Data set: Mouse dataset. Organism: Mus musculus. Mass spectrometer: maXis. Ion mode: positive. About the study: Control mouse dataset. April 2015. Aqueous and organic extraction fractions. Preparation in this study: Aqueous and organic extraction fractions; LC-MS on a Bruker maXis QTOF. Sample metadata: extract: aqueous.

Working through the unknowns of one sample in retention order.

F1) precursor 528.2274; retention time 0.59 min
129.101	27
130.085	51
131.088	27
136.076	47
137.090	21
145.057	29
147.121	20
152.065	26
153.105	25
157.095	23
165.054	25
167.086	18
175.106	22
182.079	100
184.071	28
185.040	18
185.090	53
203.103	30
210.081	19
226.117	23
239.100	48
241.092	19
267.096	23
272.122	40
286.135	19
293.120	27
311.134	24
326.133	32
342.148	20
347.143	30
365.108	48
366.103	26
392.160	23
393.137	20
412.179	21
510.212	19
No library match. Formula: undetermined.

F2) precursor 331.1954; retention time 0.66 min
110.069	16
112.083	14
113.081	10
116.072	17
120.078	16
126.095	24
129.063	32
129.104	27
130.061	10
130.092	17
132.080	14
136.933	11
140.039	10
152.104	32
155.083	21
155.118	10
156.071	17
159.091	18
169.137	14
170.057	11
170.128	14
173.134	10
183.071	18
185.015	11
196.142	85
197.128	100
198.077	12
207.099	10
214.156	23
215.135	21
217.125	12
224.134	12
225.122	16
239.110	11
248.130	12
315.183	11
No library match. Formula: undetermined. Small ions: 155.118 C8H15N2O+, 132.080 C9H10N+, 113.081 C4H9N4+.

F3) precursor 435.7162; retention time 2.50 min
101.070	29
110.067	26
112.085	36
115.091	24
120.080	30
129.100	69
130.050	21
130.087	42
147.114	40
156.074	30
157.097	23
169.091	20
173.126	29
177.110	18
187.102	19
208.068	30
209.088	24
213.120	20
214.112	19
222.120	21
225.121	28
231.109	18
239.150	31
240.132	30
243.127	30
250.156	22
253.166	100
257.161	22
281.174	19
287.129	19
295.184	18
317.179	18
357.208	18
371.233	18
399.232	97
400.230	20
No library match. Formula: undetermined. Small ions: 130.087 C6H12NO2+, 130.050 C5H8NO3+, 120.080 C8H10N+, 101.070 C4H9N2O+.
